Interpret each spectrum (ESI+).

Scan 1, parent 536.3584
86.0967:3 104.1071:100[C5H14NO+] 132.1021:18[C6H14NO2+] 135.0807:3 536.3589:77[precursor]
-> Ion formula probably C30H50NO7+. This scan alone may not settle the call. tR 9.6 min.

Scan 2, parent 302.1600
81.0701:12[C6H9+] 82.0779:5 83.0494:37[C5H7O+] 83.0858:5[C6H11+] 84.0446:24[C4H6NO+] 85.0650:2 86.0603:9[C4H8NO+] 88.0759:2 95.0857:4[C7H11+] 97.1012:2 107.0857:14[C8H11+ (C6H13NO6 lost)] 109.1015:3 112.0885:4 115.0391:7[C5H7O3+ (C9H17NO3 lost)] 121.1012:3 122.1092:14 123.1170:100[C9H15+ (C5H9NO6 lost)] 125.0962:19[C8H13O+ (C6H11NO5 lost)] 139.1120:2 140.1196:2 170.1181:4 253.1800:3 285.1838:5
-> Ion formula probably C14H24NO6+. tR 9.7 min.

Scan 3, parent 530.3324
81.0701:7[C6H9+] 91.0544:6[C7H7+] 93.0701:5[C7H9+] 95.0857:8[C7H11+] 105.0700:8[C8H9+] 107.0858:6[C8H11+] 109.1013:5[C8H13+] 119.0857:7[C9H11+] 121.1012:8[C9H13+] 131.0857:4 133.1014:9[C10H13+] 135.1167:6[C10H15+] 145.1012:5[C11H13+] 147.1169:7[C11H15+] 157.1016:5[C12H13+] 159.1168:7[C12H15+] 161.1324:11[C12H17+] 163.1482:3 171.1169:5[C13H15+] 173.1328:5[C13H17+] 175.1481:10[C13H19+] 185.1324:4[C14H17+] 199.1486:4 209.2017:7 210.1854:100[C13H24NO+] 226.1805:6[C13H24NO2+] 227.2121:26 241.1953:12[C18H25+] 259.2060:12[C18H27O+] 351.2536:3 417.3481:6 418.3315:4 432.3506:4 435.3576:8 436.3420:3 453.3687:33
-> Composition C27H48NO9+; not identified further. This scan alone may not settle the call. tR 9.7 min.

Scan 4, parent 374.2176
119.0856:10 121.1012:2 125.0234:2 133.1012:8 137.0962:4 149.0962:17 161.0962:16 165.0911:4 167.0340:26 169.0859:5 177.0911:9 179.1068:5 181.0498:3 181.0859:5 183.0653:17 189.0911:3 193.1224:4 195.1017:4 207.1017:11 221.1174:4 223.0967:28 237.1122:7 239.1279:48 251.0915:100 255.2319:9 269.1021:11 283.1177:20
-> C18H32NO7+; most likely C18H28O7 as [M+NH4]+. No structure assigned. Much of the strong signal is not assigned to this ion. tR 9.6 min.

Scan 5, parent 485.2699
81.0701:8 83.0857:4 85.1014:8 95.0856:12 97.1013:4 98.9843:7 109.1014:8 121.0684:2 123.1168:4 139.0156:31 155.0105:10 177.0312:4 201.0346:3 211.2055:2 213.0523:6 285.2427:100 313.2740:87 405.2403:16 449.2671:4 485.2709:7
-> Small ions: 109.1014 C8H13+, 95.0856 C7H11+, 85.1014 C6H13+, 81.0701 C6H9+. tR 9.5 min.

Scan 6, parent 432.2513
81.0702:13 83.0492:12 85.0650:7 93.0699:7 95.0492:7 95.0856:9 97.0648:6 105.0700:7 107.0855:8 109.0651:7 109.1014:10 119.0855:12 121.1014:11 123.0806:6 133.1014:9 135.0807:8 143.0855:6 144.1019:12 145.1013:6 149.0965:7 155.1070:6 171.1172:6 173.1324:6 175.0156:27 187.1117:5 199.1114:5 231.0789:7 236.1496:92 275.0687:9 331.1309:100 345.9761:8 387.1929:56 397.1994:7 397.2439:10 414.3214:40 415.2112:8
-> Precursor loses C2H7N to 387.1929. Small ions: 173.1324 C13H17+, 171.1172 C13H15+, 155.1070 C9H15O2+, 149.0965 C10H13O+, 145.1013 C11H13+, 144.1019 C7H14NO2+, 143.0855 C11H11+, 135.0807 C9H11O+, 133.1014 C10H13+, 123.0806 C8H11O+, 121.1014 C9H13+, 119.0855 C9H11+, 109.1014 C8H13+, 109.0651 C7H9O+, 107.0855 C8H11+, 105.0700 C8H9+, 97.0648 C6H9O+, 95.0856 C7H11+, 95.0492 C6H7O+, 93.0699 C7H9+, 85.0650 C5H9O+, 83.0492 C5H7O+, 81.0702 C6H9+. Ranked ion formulas (unconfirmed): C21H39NO6P+, score 0.18. tR 9.5 min.

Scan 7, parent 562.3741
86.0966:5[C5H12N+] 104.1071:100[C5H14NO+] 132.1020:22[C6H14NO2+] 178.1075:5[C7H16NO4+] 562.3748:70[precursor]
-> Tentatively LDGCC 22:6, CCC=CCC=CCC=CCC=CCC=CCC=CCCC(=O)OCC(O)COC(OCC[N+](C)(C)C)C(=O)[O-] or a related isomer (C32H51NO7, [M+H]+). Class: Glycerolipids. tR 9.7 min.
Ranked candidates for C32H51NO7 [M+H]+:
  LDGCC 22:6, CCC=CCC=CCC=CCC=CCC=CCC=CCCC(=O)OCC(O)COC(OCC[N+](C)(C)C)C(=O)[O-], p=66%
  CCC=CCC=CCC=CCC=CCC=CCC=CCCC(=O)OC(CO)COC(OCC[N+](C)(C)C)C(=O)[O-] (in silico), p=3%
  not listed, p=31%

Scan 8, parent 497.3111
79.0544:6[C6H7+] 81.0701:16[C6H9+] 83.0493:11[C5H7O+] 85.0650:8[C5H9O+] 93.0701:18[C7H9+] 95.0493:25[C6H7O+] 95.0856:15[C7H11+] 105.0698:9[C8H9+] 107.0856:17[C8H11+] 109.0648:14[C7H9O+] 109.1013:100[C8H13+] 119.0856:8[C9H11+] 121.0650:6[C8H9O+] 121.1014:14[C9H13+] 123.1168:13[C9H15+] 127.0756:9[C7H11O2+] 131.0856:6[C10H11+] 133.1013:8[C10H13+] 135.0809:12[C9H11O+] 135.1169:7[C10H15+] 145.1010:11[C11H13+] 147.1170:6[C11H15+] 149.0960:7[C10H13O+] 151.1121:12[C10H15O+] 155.0706:12[C8H11O3+] 157.1016:6[C12H13+] 159.1169:12[C12H15+] 177.0913:6[C11H13O2+] 177.1281:6[C12H17O+] 177.1638:6[C13H21+] 183.1172:7[C14H15+] 187.1117:6[C13H15O+] 193.1586:13[C13H21O+] 205.1226:8[C13H17O2+] 229.1216:7[C15H17O2+] 285.1856:8
-> C27H45O8+; most likely C27H44O8 as [M+H]+. No structure assigned. tR 9.5 min.

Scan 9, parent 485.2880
81.0701:7[C6H9+] 83.0857:4[C6H11+] 85.1014:8[C6H13+] 95.0856:12[C7H11+] 97.1013:4 98.9843:7[H4O4P+] 109.1013:7[C8H13+] 123.1169:3 139.0156:24[C3H8O4P+] 155.0105:12[C3H8O5P+] 177.0312:3 213.0523:4[C6H14O6P+] 285.2426:78[C17H33O3+] 313.2740:100[C19H37O3+ (C3H9O6P lost)] 405.2406:12[C20H38O6P+ (C2H8O3 lost)] 449.2662:6[C22H42O7P+ (2 H2O lost)]
-> Likely the lipid LPG 16:0 (C22H45O9P, [M+H]+). tR 9.5 min.

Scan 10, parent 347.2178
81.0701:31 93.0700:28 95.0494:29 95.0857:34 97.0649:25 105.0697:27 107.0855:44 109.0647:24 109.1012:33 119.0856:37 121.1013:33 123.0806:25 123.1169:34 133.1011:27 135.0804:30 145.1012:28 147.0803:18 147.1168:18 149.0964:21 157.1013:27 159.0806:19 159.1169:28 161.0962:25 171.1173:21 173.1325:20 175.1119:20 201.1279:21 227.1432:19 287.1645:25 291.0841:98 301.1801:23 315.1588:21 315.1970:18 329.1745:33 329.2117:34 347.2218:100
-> Small ions: 149.0964 C10H13O+, 147.1168 C11H15+, 147.0803 C10H11O+, 145.1012 C11H13+, 135.0804 C9H11O+, 133.1011 C10H13+, 123.1169 C9H15+, 123.0806 C8H11O+, 121.1013 C9H13+, 119.0856 C9H11+, 109.1012 C8H13+, 109.0647 C7H9O+, 107.0855 C8H11+, 105.0697 C8H9+, 97.0649 C6H9O+, 95.0857 C7H11+, 95.0494 C6H7O+, 93.0700 C7H9+, 81.0701 C6H9+. tR 9.7 min.

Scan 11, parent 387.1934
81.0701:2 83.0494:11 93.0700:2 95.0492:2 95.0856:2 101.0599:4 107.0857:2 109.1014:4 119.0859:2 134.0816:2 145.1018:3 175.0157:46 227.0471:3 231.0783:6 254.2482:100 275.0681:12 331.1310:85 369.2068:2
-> C21H27N2O5+; most likely C21H26N2O5 as [M+H]+. No structure assigned. Much of the strong signal is not assigned to this ion. tR 9.5 min.

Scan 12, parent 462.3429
81.0702:17[C6H9+] 93.0700:20[C7H9+] 95.0495:12[C6H7O+] 95.0857:30[C7H11+] 97.0649:15[C6H9O+] 104.1071:100[C5H14NO+] 105.0700:12[C8H9+] 107.0857:26[C8H11+] 109.0649:17[C7H9O+] 109.1015:22[C8H13+] 111.0804:13[C7H11O+] 119.0855:26[C9H11+] 121.1012:24[C9H13+] 123.0803:19[C8H11O+] 123.1171:20[C9H15+] 131.0859:12[C10H11+] 132.1021:20[C6H14NO2+] 133.1014:20[C10H13+] 135.0807:15[C9H11O+] 135.1168:13[C10H15+] 137.0962:13[C9H13O+] 145.1014:11[C11H13+] 147.1171:18[C11H15+] 149.0964:19[C10H13O+] 149.1329:12[C11H17+] 151.1120:12[C10H15O+] 155.1070:18[C9H15O2+] 159.1173:13[C12H15+] 161.0964:13[C11H13O+] 161.1324:12[C12H17+] 177.0910:12[C11H13O2+] 208.0243:30 412.2118:21 427.2471:29 445.2577:17 462.3427:88[precursor]
-> Ion formula probably C24H48NO7+. tR 9.6 min.

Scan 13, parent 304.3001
91.0543:40[C7H7+] 212.2375:25[C14H30N+ (C7H8 lost)] 304.3001:100[precursor]
-> [M]+ of C21H38N: Benzododecinium, CCCCCCCCCCCC[N+](C)(C)Cc1ccccc1, or an isomer much like it. Class: Benzene and substituted derivatives. tR 9.7 min.
Ranked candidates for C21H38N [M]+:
  Benzododecinium, CCCCCCCCCCCC[N+](C)(C)Cc1ccccc1, p=97%
  not listed, p=3%

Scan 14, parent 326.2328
81.0701:6[C6H9+] 85.0650:6[C5H9O+] 93.0702:6[C7H9+] 95.0856:11[C7H11+] 97.0650:7[C6H9O+] 107.0858:7[C8H11+] 109.0648:6[C7H9O+] 109.1013:11[C8H13+] 111.0805:15[C7H11O+] 119.0857:11[C9H11+] 123.0806:6[C8H11O+] 125.0963:7[C8H13O+] 133.1015:8[C10H13+ (C8H19NO4 lost)] 135.0804:7[C9H11O+ (C9H21NO3 lost)] 137.0962:12[C9H13O+ (C9H19NO3 lost)] 149.0597:7[C9H9O2+ (C9H23NO2 lost)] 149.0964:7[C10H13O+ (C8H19NO3 lost)] 151.0390:6[C8H7O3+ (C10H25NO lost)] 153.0916:6[C9H13O2+ (C9H19NO2 lost)] 155.1068:6[C9H15O2+ (C9H17NO2 lost)] 161.0961:6[C11H13O+ (C7H19NO3 lost)] 165.0913:100[C10H13O2+ (C8H19NO2 lost)] 167.0339:6[C8H7O4+ (C10H25N lost)] 179.1068:30[C11H15O2+ (C7H17NO2 lost)] 195.1374:7[C12H19O2+ (C6H13NO2 lost)] 196.1412:16 207.1018:49 225.1127:11[C12H17O4+ (C6H15N lost)] 235.0969:18 238.1159:7 249.1491:7[C15H21O3+ (C3H11NO lost)] 263.2007:22[C17H27O2+ (CH5NO2 lost)] 265.1805:12[C16H25O3+ (C2H7NO lost)] 291.1600:6 291.1955:15[C18H27O3+ (H2O + NH3 lost)] 309.1699:13
-> C18H32NO4+; most likely C18H28O4 as [M+NH4]+. No structure assigned. tR 9.7 min.

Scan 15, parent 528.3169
79.0545:20[C6H7+] 81.0701:30[C6H9+] 91.0544:26[C7H7+] 93.0700:31[C7H9+] 95.0857:27[C7H11+] 105.0700:41[C8H9+] 107.0856:22[C8H11+] 109.1014:24[C8H13+] 117.0700:23[C9H9+] 119.0857:45[C9H11+] 121.1012:33[C9H13+] 129.0699:15[C10H9+] 131.0857:50[C10H11+] 133.1013:42[C10H13+] 135.0807:17[C9H11O+] 135.1170:22[C10H15+] 143.0856:14[C11H11+] 145.1014:44[C11H13+] 147.1170:25[C11H15+] 155.0855:16[C12H11+] 157.1016:22[C12H13+] 159.1170:44[C12H15+] 161.1326:25[C12H17+] 163.1485:15[C12H19+] 169.1014:26[C13H13+] 171.1170:24[C13H15+] 173.1327:50[C13H17+] 175.1485:22[C13H19+] 183.1171:26[C14H15+] 187.1483:19[C14H19+] 197.1329:22[C15H17+] 213.1642:29[C16H21+] 215.1798:100[C16H23+] 229.1954:42[C17H25+] 239.1799:60[C18H23+] 257.1903:51[C18H25O+]
-> Ion formula probably C27H46NO9+. tR 9.6 min.

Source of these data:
Source given for the study: Ocean Environmental Samples
MS platform: Q Exactive
Study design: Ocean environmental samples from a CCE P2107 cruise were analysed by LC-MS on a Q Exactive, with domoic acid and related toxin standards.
Setting: ocean, CCE P2107 cruise
Method: Q Exactive
Dataset: 220420 CCEP2107JA EnvMetabOrbi
MassIVE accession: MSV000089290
